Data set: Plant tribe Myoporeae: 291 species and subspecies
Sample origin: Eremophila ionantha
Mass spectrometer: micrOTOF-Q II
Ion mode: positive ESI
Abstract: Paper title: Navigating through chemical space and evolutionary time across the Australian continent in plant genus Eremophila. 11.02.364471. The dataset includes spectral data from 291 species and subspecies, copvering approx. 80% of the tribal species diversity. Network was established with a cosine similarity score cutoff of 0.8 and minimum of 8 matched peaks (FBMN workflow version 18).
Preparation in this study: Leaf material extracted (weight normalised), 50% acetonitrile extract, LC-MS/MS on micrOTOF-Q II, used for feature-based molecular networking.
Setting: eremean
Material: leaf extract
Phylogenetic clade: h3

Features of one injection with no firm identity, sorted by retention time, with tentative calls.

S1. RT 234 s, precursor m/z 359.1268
m/z:177.0537 | rel:100 | annotation:C10H9O3+
m/z:145.0287 | rel:23 | annotation:C9H5O2+
m/z:178.0607 | rel:19
m/z:123.0434 | rel:12 | annotation:C7H7O2+
m/z:117.0329 | rel:4
Assignment: Likely formula C18H18N2O6 ([M+H]+, ion C18H19N2O6+). Confidence 0.85.

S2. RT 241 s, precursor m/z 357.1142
m/z:177.0551 | rel:100 | annotation:C10H9O3+
m/z:145.0286 | rel:17 | annotation:C9H5O2+
m/z:178.0575 | rel:11
m/z:321.0943 | rel:6 | annotation:C16H17O7+
Assignment: Likely formula C16H20O9 ([M+H]+, ion C16H21O9+). Likely class: Cinnamic acids and derivatives. This scan alone may not settle the call. Confidence 0.91.
Candidates for C16H20O9 [M+H]+, with the chance of each: Feruloyl Hexoside, COc1cc(C=CC(=O)OC2OC(CO)C(O)C(O)C2O)ccc1O, p=0.18; HY-N2723, COc1cc(C=CC(=O)OCC2OC(O)C(O)C(O)C2O)ccc1O, p=0.07; none of these, p=0.75

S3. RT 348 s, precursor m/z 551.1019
m/z:303.0492 | rel:100 | annotation:C15H11O7+
m/z:163.0379 | rel:21 | annotation:C9H7O3+
m/z:304.0544 | rel:15
m/z:305.0602 | rel:7
m/z:304.1682 | rel:5
Assignment: [M+H]+ of C24H22O15; probably Quercetin 3-O-malonylglucoside, O=C(O)CC(=O)OCC1OC(Oc2c(-c3ccc(O)c(O)c3)oc3cc(O)cc(O)c3c2=O)C(O)C(O)C1O or a near isomer. Likely class: Flavonoids. Confidence 0.89.

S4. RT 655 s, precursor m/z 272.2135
m/z:161.1324 | rel:100 | annotation:C12H17+
m/z:135.1180 | rel:45 | annotation:C10H15+ (piece *C12CC3CC(CC(C3)C1)C2)
m/z:107.0851 | rel:37 | annotation:C8H11+
m/z:111.0805 | rel:33
m/z:105.0703 | rel:32 | annotation:C8H9+
m/z:119.0874 | rel:28
m/z:95.0865 | rel:26 | annotation:C7H11+
m/z:109.1012 | rel:25 | annotation:C8H13+
m/z:175.1482 | rel:24 | annotation:C13H19+
m/z:219.1730 | rel:21
m/z:179.1451 | rel:21
m/z:145.1021 | rel:20 | annotation:C11H13+
m/z:201.1618 | rel:20 | annotation:C15H21+
m/z:81.0698 | rel:19 | annotation:C6H9+
m/z:93.0712 | rel:18 | annotation:C7H9+
m/z:162.1317 | rel:18
m/z:121.1032 | rel:16
m/z:97.1020 | rel:16 | annotation:C7H13+
m/z:83.0848 | rel:15 | annotation:C6H11+
m/z:123.1157 | rel:15 | annotation:C9H15+
m/z:177.1658 | rel:13
m/z:125.1007 | rel:12
m/z:180.1548 | rel:10
m/z:133.1019 | rel:10 | annotation:C10H13+
m/z:99.0442 | rel:10
m/z:173.1308 | rel:10 | annotation:C13H17+
m/z:85.0636 | rel:9
m/z:123.0790 | rel:9
Assignment: Likely C1CCc2nnc(C34CC5CC(CC(C5)C3)C4)n2CC1 (C17H25N3, [M+H]+). Confidence 0.81.

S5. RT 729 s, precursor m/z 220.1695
m/z:105.0696 | rel:100 | annotation:C8H9+
m/z:107.0866 | rel:63 | annotation:C8H11+
m/z:95.0873 | rel:54 | annotation:C7H11+
m/z:147.1176 | rel:50 | annotation:C11H15+
m/z:119.0877 | rel:47
m/z:109.1021 | rel:47 | annotation:C8H13+
m/z:145.1012 | rel:45 | annotation:C11H13+
m/z:93.0699 | rel:44 | annotation:C7H9+
m/z:81.0702 | rel:40 | annotation:C6H9+
m/z:133.1014 | rel:34 | annotation:C10H13+
m/z:91.0559 | rel:33 | annotation:C7H7+
m/z:121.1007 | rel:31 | annotation:C9H13+
m/z:123.1180 | rel:30 | annotation:C9H15+
m/z:161.1316 | rel:30 | annotation:C12H17+
m/z:69.0707 | rel:28 | annotation:C5H9+
m/z:159.1190 | rel:23
m/z:67.0543 | rel:21 | annotation:C5H7+
m/z:79.0533 | rel:21 | annotation:C6H7+
m/z:131.0850 | rel:17 | annotation:C10H11+
m/z:149.1327 | rel:15 | annotation:C11H17+
m/z:117.0668 | rel:14
m/z:163.1406 | rel:14
m/z:135.1161 | rel:13 | annotation:C10H15+
m/z:123.0802 | rel:13 | annotation:C8H11O+
m/z:163.1116 | rel:12 | annotation:C11H15O+
m/z:92.0578 | rel:12
m/z:203.1809 | rel:10
m/z:175.1425 | rel:10
Assignment: Best ion formula, uncertain: C14H22NO+. Confidence 0.52.

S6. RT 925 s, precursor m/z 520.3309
m/z:184.0755 | rel:100 | annotation:C12H10NO+
m/z:104.1070 | rel:94 | annotation:C5H14NO+
m/z:502.3407 | rel:11
m/z:502.2825 | rel:7
m/z:258.1056 | rel:7
m/z:311.1158 | rel:6
m/z:147.1407 | rel:6
m/z:185.0759 | rel:5
Assignment: Tentatively the lipid LPC 18:2 (C26H50NO7P, [M+H]+). Confidence 0.64.
